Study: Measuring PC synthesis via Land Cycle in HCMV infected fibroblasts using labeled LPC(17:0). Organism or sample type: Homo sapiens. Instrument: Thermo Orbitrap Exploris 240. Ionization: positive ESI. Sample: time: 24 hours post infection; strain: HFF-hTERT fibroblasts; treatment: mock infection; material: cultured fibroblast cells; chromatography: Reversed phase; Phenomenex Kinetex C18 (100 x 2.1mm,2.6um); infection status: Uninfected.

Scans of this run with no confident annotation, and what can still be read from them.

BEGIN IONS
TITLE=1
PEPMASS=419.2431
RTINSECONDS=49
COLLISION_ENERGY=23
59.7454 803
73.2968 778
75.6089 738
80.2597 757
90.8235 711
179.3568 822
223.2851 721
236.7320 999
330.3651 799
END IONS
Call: Tentative composition C24H35O6+. Another ion of the same compound would help confirm this. Much of the strong signal is not assigned to this ion. The spectrum may be mixed.

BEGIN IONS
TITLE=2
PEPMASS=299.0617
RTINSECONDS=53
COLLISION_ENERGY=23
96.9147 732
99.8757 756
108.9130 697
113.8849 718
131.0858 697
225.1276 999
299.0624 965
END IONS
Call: Reads as inorganic or metal-containing ion.

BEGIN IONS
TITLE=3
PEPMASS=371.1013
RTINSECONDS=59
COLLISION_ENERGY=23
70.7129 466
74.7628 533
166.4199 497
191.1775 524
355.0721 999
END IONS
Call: Reads as siloxane background ion. A better scan would help confirm this.

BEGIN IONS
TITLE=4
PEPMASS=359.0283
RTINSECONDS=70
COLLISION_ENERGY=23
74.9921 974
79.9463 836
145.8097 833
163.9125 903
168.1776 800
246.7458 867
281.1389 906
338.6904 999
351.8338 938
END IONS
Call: Reads as inorganic or metal-containing ion. The spectrum may be mixed.

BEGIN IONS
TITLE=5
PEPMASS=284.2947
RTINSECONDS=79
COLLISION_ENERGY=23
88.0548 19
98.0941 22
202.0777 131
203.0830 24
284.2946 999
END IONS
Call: Tentative composition C18H38NO+.

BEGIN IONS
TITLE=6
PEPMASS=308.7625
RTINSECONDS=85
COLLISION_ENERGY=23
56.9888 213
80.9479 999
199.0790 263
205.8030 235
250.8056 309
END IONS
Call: Reads as inorganic or metal-containing ion.

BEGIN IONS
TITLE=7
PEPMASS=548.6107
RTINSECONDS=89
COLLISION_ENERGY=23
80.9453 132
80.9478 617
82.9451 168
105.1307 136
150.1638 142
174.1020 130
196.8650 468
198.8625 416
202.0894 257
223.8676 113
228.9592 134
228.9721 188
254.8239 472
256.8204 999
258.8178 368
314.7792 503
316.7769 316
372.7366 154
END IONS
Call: Reads as inorganic or metal-containing ion.

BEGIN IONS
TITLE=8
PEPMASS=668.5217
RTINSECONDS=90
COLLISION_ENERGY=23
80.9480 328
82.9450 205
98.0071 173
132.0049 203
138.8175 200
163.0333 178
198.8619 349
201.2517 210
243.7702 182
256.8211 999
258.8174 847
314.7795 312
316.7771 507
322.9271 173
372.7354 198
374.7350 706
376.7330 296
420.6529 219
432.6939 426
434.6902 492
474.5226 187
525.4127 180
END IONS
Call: Reads as inorganic or metal-containing ion.

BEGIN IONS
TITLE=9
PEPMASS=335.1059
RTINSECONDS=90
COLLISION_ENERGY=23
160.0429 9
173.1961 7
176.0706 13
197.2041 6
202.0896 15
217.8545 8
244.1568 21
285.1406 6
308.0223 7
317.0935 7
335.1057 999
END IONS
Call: Tentative composition C16H19N2O4S+.

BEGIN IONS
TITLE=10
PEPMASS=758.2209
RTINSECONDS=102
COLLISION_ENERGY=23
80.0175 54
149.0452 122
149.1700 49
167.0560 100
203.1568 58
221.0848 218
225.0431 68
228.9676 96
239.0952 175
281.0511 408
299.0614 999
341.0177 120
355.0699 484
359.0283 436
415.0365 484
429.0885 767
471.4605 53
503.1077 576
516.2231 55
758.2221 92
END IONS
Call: No annotation.

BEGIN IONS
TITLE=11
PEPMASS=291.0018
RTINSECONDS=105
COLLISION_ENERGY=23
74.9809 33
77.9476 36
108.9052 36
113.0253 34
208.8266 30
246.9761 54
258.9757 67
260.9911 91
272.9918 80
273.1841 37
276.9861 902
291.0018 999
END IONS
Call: Reads as inorganic or metal-containing ion.

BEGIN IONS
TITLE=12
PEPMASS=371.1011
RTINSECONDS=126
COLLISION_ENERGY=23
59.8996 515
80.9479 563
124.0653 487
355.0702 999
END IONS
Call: Reads as siloxane background ion. A better scan would help confirm this.

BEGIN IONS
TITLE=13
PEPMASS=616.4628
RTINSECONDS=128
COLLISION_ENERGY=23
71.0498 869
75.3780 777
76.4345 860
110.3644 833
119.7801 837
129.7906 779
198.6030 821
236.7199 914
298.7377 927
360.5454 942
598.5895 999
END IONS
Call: Composition C30H66NO11+; not identified further. A better scan would help confirm this. Much of the strong signal is not assigned to this ion.

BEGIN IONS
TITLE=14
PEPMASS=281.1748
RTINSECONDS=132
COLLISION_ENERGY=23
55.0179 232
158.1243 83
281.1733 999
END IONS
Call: Tentative composition C16H25O4+. A better scan would help confirm this. The spectrum may be mixed.
Peaks: 55.0179 = C3H3O+ | 281.1733 = C16H25O4+ (precursor)

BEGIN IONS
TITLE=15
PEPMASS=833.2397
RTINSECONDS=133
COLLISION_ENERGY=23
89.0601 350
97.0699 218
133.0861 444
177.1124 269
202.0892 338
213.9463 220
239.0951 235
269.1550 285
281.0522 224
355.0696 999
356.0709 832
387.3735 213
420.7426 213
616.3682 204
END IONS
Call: No annotation.

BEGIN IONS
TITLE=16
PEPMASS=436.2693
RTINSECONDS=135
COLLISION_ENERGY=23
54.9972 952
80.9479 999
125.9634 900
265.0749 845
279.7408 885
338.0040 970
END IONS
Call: Tentative composition C24H38NO6+. Another ion of the same compound would help confirm this. Much of the strong signal is not assigned to this ion.
